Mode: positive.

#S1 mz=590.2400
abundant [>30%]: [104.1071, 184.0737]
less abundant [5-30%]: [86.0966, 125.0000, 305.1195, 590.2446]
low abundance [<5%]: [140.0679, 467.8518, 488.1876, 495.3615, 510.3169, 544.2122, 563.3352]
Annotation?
Candidate ion formulas, none certain: C28H41NNaO9S+ (score 0.55, explains 86%). Top candidate: [M+Na]+ of C28H41NO9S. If C28H41NNaO9S+: fragments: 305.1195 C15H22NaO3S+, 184.0737 C10H11NNaO+, 104.1071 C5H14NO+, 86.0966 C5H12N+. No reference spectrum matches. Retention time: 9.0 min.

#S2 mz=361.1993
abundant [>30%]: [361.1991 [C19H30NaO5+ (precursor)]]
less abundant [5-30%]: [121.1012 [C9H13+], 197.0810 [C10H13O4+], 217.0864]
low abundance [<5%]: [85.0650 [C5H9O+], 93.0700 [C7H9+], 107.0855 [C8H11+], 109.0649 [C7H9O+], 119.0853 [C9H11+], 121.0648 [C8H9O+], 123.0803 [C8H11O+], 137.0590 [C8H9O2+], 320.1902, 343.1903]
What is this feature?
Tentative composition C19H30NaO5+. Retention time: 9.2 min.

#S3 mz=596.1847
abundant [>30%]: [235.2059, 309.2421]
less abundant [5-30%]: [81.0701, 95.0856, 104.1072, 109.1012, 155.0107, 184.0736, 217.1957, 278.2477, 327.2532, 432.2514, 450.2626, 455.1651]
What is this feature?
Mass differences fit C2H8NO4P to 455.1651. Low-mass fragments fit 109.1012 C8H13+, 104.1072 C5H14NO+, 95.0856 C7H11+, 81.0701 C6H9+. No formula scored well. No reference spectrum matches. Retention time: 9.2 min.

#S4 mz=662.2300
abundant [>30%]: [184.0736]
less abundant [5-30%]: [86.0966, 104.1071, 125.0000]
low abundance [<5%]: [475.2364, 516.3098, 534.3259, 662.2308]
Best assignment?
Low-mass fragments fit 104.1071 C5H14NO+, 86.0966 C5H12N+. Often a marker: 104.1071 (choline); isomers are possible. No formula scored well. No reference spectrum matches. Retention time: 9.2 min.

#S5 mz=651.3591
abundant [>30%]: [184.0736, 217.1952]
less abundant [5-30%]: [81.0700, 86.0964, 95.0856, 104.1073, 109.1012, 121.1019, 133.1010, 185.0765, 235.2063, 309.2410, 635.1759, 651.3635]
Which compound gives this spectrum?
Low-mass fragments fit 133.1010 C10H13+, 121.1019 C9H13+, 109.1012 C8H13+, 104.1073 C5H14NO+, 95.0856 C7H11+, 86.0964 C5H12N+, 81.0700 C6H9+. No formula scored well. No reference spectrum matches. Retention time: 9.3 min.

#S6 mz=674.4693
abundant [>30%]: [83.0858 [C6H11+], 117.0548 [C5H9O3+]]
less abundant [5-30%]: [81.0701 [C6H9+], 87.0441 [C4H7O2+], 89.0599 [C4H9O2+], 97.1013 [C7H13+], 133.0862 [C6H13O3+], 161.0811 [C7H13O4+], 184.0737, 443.2500 [C19H39O11+]]
low abundance [<5%]: [95.0857, 101.0602, 177.1125 [C8H17O4+], 447.3481]
What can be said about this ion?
Tentative composition C32H68NO13+. Retention time: 9.3 min.

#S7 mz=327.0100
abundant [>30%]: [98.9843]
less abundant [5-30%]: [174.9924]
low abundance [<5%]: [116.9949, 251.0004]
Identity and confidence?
Tentative composition C9H19Cl3O4P+. Retention time: 9.4 min.
Structure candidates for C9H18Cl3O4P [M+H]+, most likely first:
- Tris(2-chloropropyl) phosphate, CC(Cl)COP(=O)(OCC(C)Cl)OCC(C)Cl, p=0.39
- Tris(1-chloro-2-propyl)phosphate, CC(CCl)OP(=O)(OC(C)CCl)OC(C)CCl, p=0.17
- bis(1-chloropropan-2-yl) 2-chloropropyl phosphate, CC(Cl)COP(=O)(OC(C)CCl)OC(C)CCl, p=0.06
- 1-chloropropan-2-yl bis(2-chloropropyl) phosphate, CC(Cl)COP(=O)(OCC(C)Cl)OC(C)CCl, p=0.04
- Tris(3-chloropropyl) phosphate, O=P(OCCCCl)(OCCCCl)OCCCCl, p=0.04
- other, p=0.30

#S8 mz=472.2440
abundant [>30%]: [120.9663, 164.0087 [C2H8NNaO4P+], 309.2421 [C19H33O3+], 429.2021 [C19H35NaO7P+], 472.2401 [C21H40NNaO7P+ (precursor)]]
less abundant [5-30%]: [81.0703 [C6H9+], 93.0700 [C7H9+], 95.0858 [C7H11+], 109.1011 [C8H13+], 133.1014 [C10H13+], 331.2251 [C19H32NaO3+]]
low abundance [<5%]: [83.0857, 91.0544, 147.1171]
Annotation?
Likely the lipid LPE 16:2 (C21H40NO7P, [M+Na]+). Retention time: 9.4 min.

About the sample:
Source: Pseudo-nitzschia subpacifica
MS platform: Q-Exactive
Study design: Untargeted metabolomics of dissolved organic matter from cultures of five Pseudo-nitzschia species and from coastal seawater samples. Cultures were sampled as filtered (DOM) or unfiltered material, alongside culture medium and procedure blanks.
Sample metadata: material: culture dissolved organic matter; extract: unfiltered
Dataset: Pseudonitzschia Metabolomes
Keywords: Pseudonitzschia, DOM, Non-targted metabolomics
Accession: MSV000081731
